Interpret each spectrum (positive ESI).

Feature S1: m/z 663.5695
663.5665	72	C45H75O3+ precursor
645.6873	7
624.6293	6
607.4100	4
607.3819	2
551.3278	8
495.2588	6
439.2023	3
369.3510	100	C27H45+
295.2282	28	C18H31O3+
287.2809	3
277.2161	12	C18H29O2+
189.1633	2
161.1297	3
135.1159	2
Result: Likely formula C45H74O3 ([M+H]+, ion C45H75O3+). Likely class: Steroids and steroid derivatives. tR 9.5 min.
Ranked candidates for C45H74O3 [M+H]+: CCCCCc1oc(CCCCCCC(=O)OC2CCC3(C)C(=CCC4C3CCC3(C)C(C(C)CCCC(C)C)CCC43)C2)c(C)c1C 0.14; none of these 0.86

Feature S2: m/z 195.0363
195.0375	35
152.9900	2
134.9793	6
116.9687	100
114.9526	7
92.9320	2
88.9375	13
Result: Reads as inorganic or metal-containing ion. tR 9.2 min.

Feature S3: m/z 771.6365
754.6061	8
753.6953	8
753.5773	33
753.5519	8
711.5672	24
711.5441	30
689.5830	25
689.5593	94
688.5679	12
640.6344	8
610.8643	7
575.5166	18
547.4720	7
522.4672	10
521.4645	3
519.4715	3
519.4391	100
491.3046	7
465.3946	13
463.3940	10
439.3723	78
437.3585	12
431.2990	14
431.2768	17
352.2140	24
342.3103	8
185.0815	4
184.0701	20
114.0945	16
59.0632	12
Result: Tentative composition C51H83N2O3+. This ion alone may not settle the call. tR 9.3 min.

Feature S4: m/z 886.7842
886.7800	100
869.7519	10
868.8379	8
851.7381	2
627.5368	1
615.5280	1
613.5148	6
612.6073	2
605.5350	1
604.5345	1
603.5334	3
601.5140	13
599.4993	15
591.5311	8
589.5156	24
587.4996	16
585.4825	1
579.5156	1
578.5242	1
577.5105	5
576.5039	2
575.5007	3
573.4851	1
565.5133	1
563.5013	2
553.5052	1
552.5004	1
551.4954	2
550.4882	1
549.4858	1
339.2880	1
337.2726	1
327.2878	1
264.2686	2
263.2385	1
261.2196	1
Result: Tentative composition C56H104NO6+. This scan alone may not settle the call. tR 10.4 min.

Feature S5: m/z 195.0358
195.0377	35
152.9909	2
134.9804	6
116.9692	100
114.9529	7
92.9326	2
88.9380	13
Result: Reads as inorganic or metal-containing ion. tR 11.1 min.

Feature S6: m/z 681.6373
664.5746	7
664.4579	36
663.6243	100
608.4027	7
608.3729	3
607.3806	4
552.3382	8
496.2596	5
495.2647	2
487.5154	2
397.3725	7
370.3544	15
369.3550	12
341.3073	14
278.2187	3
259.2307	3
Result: Tentative composition C43H85O5+. This ion alone may not settle the call. tR 9.7 min.

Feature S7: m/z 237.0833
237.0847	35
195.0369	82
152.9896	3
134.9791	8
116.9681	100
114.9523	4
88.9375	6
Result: Likely calcium adduct ion: CaC8H21O3S+. tR 9.3 min.

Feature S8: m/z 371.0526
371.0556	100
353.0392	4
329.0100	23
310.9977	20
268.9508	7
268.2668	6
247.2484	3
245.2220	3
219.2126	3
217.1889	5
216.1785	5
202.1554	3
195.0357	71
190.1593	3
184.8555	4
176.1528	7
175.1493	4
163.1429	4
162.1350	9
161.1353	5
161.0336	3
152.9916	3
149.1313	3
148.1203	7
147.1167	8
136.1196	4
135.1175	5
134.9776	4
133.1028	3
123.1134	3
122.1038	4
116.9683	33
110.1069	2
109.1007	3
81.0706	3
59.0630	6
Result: Reads as metal adduct ion. This scan alone may not settle the call. tR 11.1 min.

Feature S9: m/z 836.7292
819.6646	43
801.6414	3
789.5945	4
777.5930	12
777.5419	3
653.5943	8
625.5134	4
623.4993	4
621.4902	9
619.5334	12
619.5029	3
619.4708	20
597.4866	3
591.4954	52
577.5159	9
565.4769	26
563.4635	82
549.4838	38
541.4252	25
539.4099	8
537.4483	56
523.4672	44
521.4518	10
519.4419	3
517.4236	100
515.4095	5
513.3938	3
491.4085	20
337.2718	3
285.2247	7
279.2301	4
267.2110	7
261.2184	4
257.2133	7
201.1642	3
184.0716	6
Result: Tentative composition C51H98NO7+. This scan alone may not settle the call. tR 9.2 min.

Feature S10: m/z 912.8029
912.7976	100	C58H106NO6+ precursor
895.7728	4	C58H103O6+ (loss of NH3)
894.8592	13
830.7275	4	C52H96NO6+ (loss of C6H10)
639.5285	3
632.6351	12	C42H82NO2+
630.6305	1
630.6091	2	C46H78+•
628.6018	1	C42H78NO2+
627.5316	1	C41H71O4+
625.5165	4	C41H69O4+
617.5485	1	C40H73O4+
615.5287	1
614.6210	4	C42H80NO+
613.5134	4
611.8765	1
611.5039	2	C40H67O4+
610.8665	1
609.8646	2
608.8738	1
608.8494	1
603.5269	1
601.5038	1
599.4935	1	C38H65NO4+•
593.5483	3	C38H73O4+
591.5338	13	C38H71O4+
589.5208	1	C38H69O4+
579.5332	2	C37H71O4+
565.5148	4
544.5135	1
341.3051	1	C21H41O3+
313.2752	1	C19H37O3+
287.2346	1
269.2245	1
264.2682	4	C18H34N+
80.0501	1
Result: Ion formula C58H106NO6+; adduct and structure open. Likely class: Glycerolipids. tR 10.6 min.

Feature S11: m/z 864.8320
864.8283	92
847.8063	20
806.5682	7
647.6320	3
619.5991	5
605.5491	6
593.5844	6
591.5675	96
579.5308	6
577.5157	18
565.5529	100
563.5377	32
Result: Neutral losses: NH3 to 847.8063. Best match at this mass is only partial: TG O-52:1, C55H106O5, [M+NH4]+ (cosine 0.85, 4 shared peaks). tR 11.3 min.

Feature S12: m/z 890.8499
890.8476	100	C57H112NO5+ precursor
873.8480	3
873.8138	8
832.5594	3
808.5722	5
673.6589	2
673.6320	2
645.6124	10
633.5805	2
619.6040	8	C41H79O3+
619.5734	2
617.5811	45
605.5785	3
605.5466	5
603.5350	9
593.5834	27	C39H77O3+
591.5680	59	C39H75O3+
591.5015	2
589.5480	10
577.5193	6	C37H69O4+
575.4926	6
549.4810	2
547.4703	3
Result: Tentative composition C57H112NO5+. This ion alone may not settle the call. tR 11.3 min.

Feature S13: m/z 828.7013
828.7039	100	C52H94NO6+ precursor
811.6771	6	C52H91O6+ (loss of NH3)
810.7662	4
793.6695	1	C52H89O5+ (loss of H2O + NH3)
769.4755	1
746.6288	10	C46H84NO6+ (loss of C6H10)
745.6301	1	C47H85O6+ (loss of C5H9N)
627.5389	1
611.5013	4	C40H67O4+
599.5024	1	C39H67O4+
583.4701	4	C38H63O4+
577.5228	1
575.5016	2	C37H67O4+
573.4813	3
571.4647	2
569.4542	3	C37H61O4+
563.4988	2
561.4761	1
555.4390	5	C36H59O4+
543.4391	1	C35H59O4+
541.4339	1
531.4344	2
530.5244	1
529.4227	1	C34H57O4+
523.4677	1
521.4578	1	C33H61O4+
509.4532	14
507.4366	5
495.4379	6	C31H59O4+
481.4145	1
313.2782	2	C22H35N+•
285.2445	1
285.2278	1
264.2681	1	C18H34N+
201.1662	1
184.0727	1
Result: Tentative composition C52H94NO6+. tR 9.8 min.

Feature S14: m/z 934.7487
934.7479	100	C59H100NO7+ precursor
917.7193	13	C59H97O7+ (loss of NH3)
899.7011	1
770.6309	1
649.5157	3	C43H69O4+
647.5021	4	C43H67O4+
635.4661	1
625.5182	13	C41H69O4+
623.5023	35	C41H67O4+
621.4925	3
615.4963	4	C39H67O5+
613.4816	3	C39H65O5+
599.4975	4
597.4886	1
589.4832	2	C37H65O5+
339.2885	4	C21H39O3+
337.2773	1
59.0629	1
Result: Likely formula C59H96O7 ([M+NH4]+, ion C59H100NO7+). Likely class: Glycerolipids. tR 9.6 min.

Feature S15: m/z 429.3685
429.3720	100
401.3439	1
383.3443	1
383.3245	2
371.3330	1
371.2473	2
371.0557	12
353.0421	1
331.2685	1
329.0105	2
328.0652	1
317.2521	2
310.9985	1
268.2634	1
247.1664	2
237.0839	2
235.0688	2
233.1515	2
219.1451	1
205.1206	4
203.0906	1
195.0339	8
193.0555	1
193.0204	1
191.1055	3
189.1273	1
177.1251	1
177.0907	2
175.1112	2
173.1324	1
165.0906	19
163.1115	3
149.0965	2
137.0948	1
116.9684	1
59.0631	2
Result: Likely formula C29H48O2 ([M+H]+, ion C29H49O2+). tR 11.4 min.

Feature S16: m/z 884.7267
884.7325	100	C55H98NO7+ precursor
867.7041	13	C55H95O7+ (loss of NH3)
849.6953	2	C55H93O6+ (loss of H2O + NH3)
846.6479	1
627.5345	1
625.5195	14	C41H69O4+
611.4614	1
601.5201	2	C39H69O4+
599.5040	4	C39H67O4+
597.4891	7	C39H65O4+
587.4645	1
585.4481	1
577.5186	7	C37H69O4+
575.5020	36	C37H67O4+
573.4844	14	C37H65O4+
571.4667	2
569.4507	1
563.4651	2	C35H63O5+
549.4870	14	C35H65O4+
547.4688	1
523.4749	1
339.2891	2	C21H39O3+
313.2751	1
184.0743	1
Result: Tentative composition C55H98NO7+. tR 9.6 min.

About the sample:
Organism or sample type: Homo sapiens
Method: positive mode QTOF
Clinical group: healthy control
Material: fasted plasma
Study: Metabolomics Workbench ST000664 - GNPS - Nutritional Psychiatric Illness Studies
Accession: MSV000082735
